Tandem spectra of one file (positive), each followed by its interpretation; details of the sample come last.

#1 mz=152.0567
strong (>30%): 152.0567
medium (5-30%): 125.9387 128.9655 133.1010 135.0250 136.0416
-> Ion formula probably C5H6N5O+. Elutes at 0.8 min.

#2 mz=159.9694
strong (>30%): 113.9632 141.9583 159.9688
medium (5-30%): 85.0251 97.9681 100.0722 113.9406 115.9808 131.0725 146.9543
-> Reads as inorganic or metal-containing ion. Elutes at 0.5 min.

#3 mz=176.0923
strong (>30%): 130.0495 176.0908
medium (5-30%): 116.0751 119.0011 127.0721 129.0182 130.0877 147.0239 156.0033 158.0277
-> Likely formula C7H13NO4 ([M+H]+, ion C7H14NO4+). Elutes at 0.4 min.

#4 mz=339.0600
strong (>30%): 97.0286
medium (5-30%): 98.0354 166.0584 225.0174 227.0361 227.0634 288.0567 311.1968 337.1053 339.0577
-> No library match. Formula: undetermined. Fragments with one fitting formula: 98.0354 C3H4N3O+, 97.0286 C5H5O2+. Elutes at 0.7 min.

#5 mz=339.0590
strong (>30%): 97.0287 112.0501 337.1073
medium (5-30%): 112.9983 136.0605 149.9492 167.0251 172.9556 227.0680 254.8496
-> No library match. Formula: undetermined. Fragments with one fitting formula: 112.0501 C4H6N3O+, 97.0287 C5H5O2+. Elutes at 0.7 min.

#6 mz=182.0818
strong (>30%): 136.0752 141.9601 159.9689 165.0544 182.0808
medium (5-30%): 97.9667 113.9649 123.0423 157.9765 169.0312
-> Tyrosine, NC(Cc1ccc(O)cc1)C(=O)O; C9H11NO3, [M+H]+. No standard was run. Elutes at 0.5 min.

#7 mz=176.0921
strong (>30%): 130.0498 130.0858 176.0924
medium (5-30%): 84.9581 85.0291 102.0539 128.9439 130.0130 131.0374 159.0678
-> Tentatively Poly(gamma-ethyl L-glutamate), CCOC(=O)CCC(N)C(=O)O (C7H13NO4, [M+H]+). Elutes at 0.5 min.

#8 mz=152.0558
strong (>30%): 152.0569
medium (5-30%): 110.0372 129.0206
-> Ion formula C4H10NO5+; adduct and structure open. Possibly formed in the source. Elutes at 0.8 min.

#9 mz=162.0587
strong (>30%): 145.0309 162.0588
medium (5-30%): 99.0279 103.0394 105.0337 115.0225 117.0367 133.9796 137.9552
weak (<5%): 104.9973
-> Ion formula probably C6H12NO2S+. Elutes at 0.7 min.

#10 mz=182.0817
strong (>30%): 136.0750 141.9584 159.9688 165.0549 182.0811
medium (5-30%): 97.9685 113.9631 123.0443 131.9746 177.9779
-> Ion formula C9H12NO3+; adduct and structure open. Elutes at 0.5 min.

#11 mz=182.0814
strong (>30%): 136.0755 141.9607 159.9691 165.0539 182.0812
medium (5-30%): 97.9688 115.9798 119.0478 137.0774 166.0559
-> Ion formula C9H12NO3+; adduct and structure open. This scan alone may not settle the call. Elutes at 0.5 min.

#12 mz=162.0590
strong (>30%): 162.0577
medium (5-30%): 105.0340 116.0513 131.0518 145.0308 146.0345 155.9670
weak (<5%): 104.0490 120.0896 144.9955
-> Ion formula C6H12NO2S+; adduct and structure open. This scan alone may not settle the call. Elutes at 0.7 min.

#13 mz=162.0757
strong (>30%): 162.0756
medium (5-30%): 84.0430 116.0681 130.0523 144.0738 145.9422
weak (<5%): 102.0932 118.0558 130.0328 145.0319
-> Ion formula C6H12NO4+; adduct and structure open. This scan alone may not settle the call. Elutes at 0.4 min.

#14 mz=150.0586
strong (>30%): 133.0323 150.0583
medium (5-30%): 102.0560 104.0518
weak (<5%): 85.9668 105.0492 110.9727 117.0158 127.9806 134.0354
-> Likely Methionine, CSCCC(N)C(=O)O (C5H11NO2S, [M+H]+). Class: Carboxylic acids and derivatives. This scan alone may not settle the call. Elutes at 0.4 min.
Ranked candidates for C5H11NO2S [M+H]+: Methionine, CSCCC(N)C(=O)O: 85%; other: 15%
Peak formulas, by exact mass: 150.0583 = C5H12NO2S+ (precursor); 133.0323 = C5H9O2S+ (loss of NH3); 102.0560 = C4H8NO2+ (loss of CH4S)

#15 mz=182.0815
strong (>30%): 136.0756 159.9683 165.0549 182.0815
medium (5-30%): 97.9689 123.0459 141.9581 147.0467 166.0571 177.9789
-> Likely Tyrosine, NC(Cc1ccc(O)cc1)C(=O)O (C9H11NO3, [M+H]+). Class: Carboxylic acids and derivatives. This scan alone may not settle the call. Elutes at 0.4 min.
Ranked candidates for C9H11NO3 [M+H]+: Tyrosine, NC(Cc1ccc(O)cc1)C(=O)O: 87%; other: 13%
Peak formulas, by exact mass: 182.0815 = C9H12NO3+ (precursor); 165.0549 = C9H9O3+ (loss of NH3); 136.0756 = C8H10NO+ tyrosine immonium

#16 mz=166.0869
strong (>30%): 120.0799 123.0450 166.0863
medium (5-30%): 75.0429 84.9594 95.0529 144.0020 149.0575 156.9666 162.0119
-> Ion formula C9H12NO2+; adduct and structure open. Elutes at 0.6 min.

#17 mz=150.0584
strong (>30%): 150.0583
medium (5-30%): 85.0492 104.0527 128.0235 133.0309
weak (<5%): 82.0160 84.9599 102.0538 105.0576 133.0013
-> Ion formula C5H12NO2S+; adduct and structure open. This scan alone may not settle the call. Elutes at 0.4 min.

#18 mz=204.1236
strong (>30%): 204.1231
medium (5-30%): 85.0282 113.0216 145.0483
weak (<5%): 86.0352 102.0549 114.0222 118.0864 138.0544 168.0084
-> Ion formula C9H18NO4+; adduct and structure open. This scan alone may not settle the call. Elutes at 0.3 min.
Ranked candidates for C9H18NO4 [M+H]+: Acetylcarnitine, CC(=O)OC(CC(=O)O)C[N+](C)(C)C: 30%; other: 70%
Peak formulas, by exact mass: 204.1231 = C9H18NO4+ (precursor); 138.0544 = C7H8NO2+ (loss of C2H10O2); 118.0864 = C5H12NO2+ (loss of C4H6O2); 102.0549 = C4H8NO2+; 85.0282 = C4H5O2+

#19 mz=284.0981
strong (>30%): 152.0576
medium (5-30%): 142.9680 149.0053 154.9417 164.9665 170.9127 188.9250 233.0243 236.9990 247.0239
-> Likely formula C10H13N5O5 ([M+H]+, ion C10H14N5O5+). This scan alone may not settle the call. Elutes at 0.6 min.
Ranked candidates for C10H13N5O5 [M+H]+: Guanosine, Nc1nc2c(ncn2C2OC(CO)C(O)C2O)c(=O)[nH]1: 9%; Nc1[nH]c(=O)nc2c1ncn2C1(O)C(O)COC1CO: 3%; other: 88%
Peak formulas, by exact mass: 152.0576 = C5H6N5O+

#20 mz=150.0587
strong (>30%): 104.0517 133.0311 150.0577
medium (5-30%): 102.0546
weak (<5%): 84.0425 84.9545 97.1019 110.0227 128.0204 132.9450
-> Likely Methionine, CSCCC(N)C(=O)O (C5H11NO2S, [M+H]+). Class: Carboxylic acids and derivatives. This scan alone may not settle the call. Elutes at 0.4 min.
Ranked candidates for C5H11NO2S [M+H]+: Methionine, CSCCC(N)C(=O)O: 78%; other: 22%
Peak formulas, by exact mass: 150.0577 = C5H12NO2S+ (precursor); 133.0311 = C5H9O2S+ (loss of NH3); 102.0546 = C4H8NO2+ (loss of CH4S)

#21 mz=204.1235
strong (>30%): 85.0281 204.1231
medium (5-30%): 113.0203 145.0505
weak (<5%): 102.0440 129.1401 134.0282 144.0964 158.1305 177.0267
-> Tentatively Acetylcarnitine, CC(=O)OC(CC(=O)O)C[N+](C)(C)C (C9H18NO4, [M]+). Elutes at 0.4 min.
Ranked candidates for C9H18NO4 [M]+: Acetylcarnitine, CC(=O)OC(CC(=O)O)C[N+](C)(C)C: 56%; other: 44%
Peak formulas, by exact mass: 204.1231 = C9H18NO4+ (precursor); 145.0505 = C6H9O4+ (loss of C3H9N); 85.0281 = C4H5O2+

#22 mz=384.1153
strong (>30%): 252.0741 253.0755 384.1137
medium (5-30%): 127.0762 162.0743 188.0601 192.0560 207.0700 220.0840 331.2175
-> Tentatively S-N6-succinyladenosine, O=C(O)CC(Nc1ncnc2c1ncn2C1OC(CO)C(O)C1O)C(=O)O (C14H17N5O8, [M+H]+). Elutes at 0.9 min.
Ranked candidates for C14H17N5O8 [M+H]+: S-N6-succinyladenosine, O=C(O)CC(Nc1ncnc2c1ncn2C1OC(CO)C(O)C1O)C(=O)O: 51%; other: 49%
Peak formulas, by exact mass: 384.1137 = C14H18N5O8+ (precursor); 252.0741 = C11H12N2O5+•; 220.0840 = C9H10N5O2+; 127.0762 = C7H11O2+

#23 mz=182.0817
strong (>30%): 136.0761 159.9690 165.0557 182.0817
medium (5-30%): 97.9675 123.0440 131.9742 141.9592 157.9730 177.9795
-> Likely Tyrosine, NC(Cc1ccc(O)cc1)C(=O)O (C9H11NO3, [M+H]+). Class: Carboxylic acids and derivatives. This scan alone may not settle the call. Elutes at 0.5 min.
Ranked candidates for C9H11NO3 [M+H]+: Tyrosine, NC(Cc1ccc(O)cc1)C(=O)O: 84%; other: 16%
Peak formulas, by exact mass: 182.0817 = C9H12NO3+ (precursor); 165.0557 = C9H9O3+ (loss of NH3); 136.0761 = C8H10NO+ tyrosine immonium; 123.0440 = C7H7O2+ (loss of C2H5NO)

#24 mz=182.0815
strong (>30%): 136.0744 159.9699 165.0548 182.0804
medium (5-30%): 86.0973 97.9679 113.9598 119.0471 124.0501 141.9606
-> Ion formula C9H12NO3+; adduct and structure open. This scan alone may not settle the call. Elutes at 0.4 min.

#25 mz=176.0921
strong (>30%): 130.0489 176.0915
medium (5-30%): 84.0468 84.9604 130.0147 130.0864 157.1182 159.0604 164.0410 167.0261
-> Ion formula C7H14NO4+; adduct and structure open. This scan alone may not settle the call. Elutes at 0.6 min.

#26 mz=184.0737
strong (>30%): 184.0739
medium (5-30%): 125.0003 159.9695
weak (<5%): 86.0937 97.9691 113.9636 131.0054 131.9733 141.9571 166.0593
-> Ion formula probably C5H15NO4P+. Elutes at 0.4 min.

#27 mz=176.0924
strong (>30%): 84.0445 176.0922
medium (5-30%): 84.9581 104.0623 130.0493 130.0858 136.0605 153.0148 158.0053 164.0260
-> Ion formula C7H14NO4+; adduct and structure open. This scan alone may not settle the call. Elutes at 0.4 min.

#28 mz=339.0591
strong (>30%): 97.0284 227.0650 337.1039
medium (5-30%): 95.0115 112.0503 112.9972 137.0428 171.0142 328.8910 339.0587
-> Ion formula probably C10H16N2O9P+. Elutes at 0.7 min.

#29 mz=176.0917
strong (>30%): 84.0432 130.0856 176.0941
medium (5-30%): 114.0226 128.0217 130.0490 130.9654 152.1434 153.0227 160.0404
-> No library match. Formula: undetermined. Losses from the precursor: CH2O2 to 130.0856, C2H6O to 130.0490. Elutes at 0.4 min.

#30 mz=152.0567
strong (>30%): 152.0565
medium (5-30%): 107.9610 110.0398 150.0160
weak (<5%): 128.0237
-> Ion formula probably C5H6N5O+. Elutes at 0.7 min.

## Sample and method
Organism: Mus musculus
Acquired on: maXis
Study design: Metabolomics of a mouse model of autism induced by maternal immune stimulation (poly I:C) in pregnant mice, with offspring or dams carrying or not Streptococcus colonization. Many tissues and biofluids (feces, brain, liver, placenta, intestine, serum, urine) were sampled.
Treatment: saline, Streptococcus
Material: fetal intestine
Project: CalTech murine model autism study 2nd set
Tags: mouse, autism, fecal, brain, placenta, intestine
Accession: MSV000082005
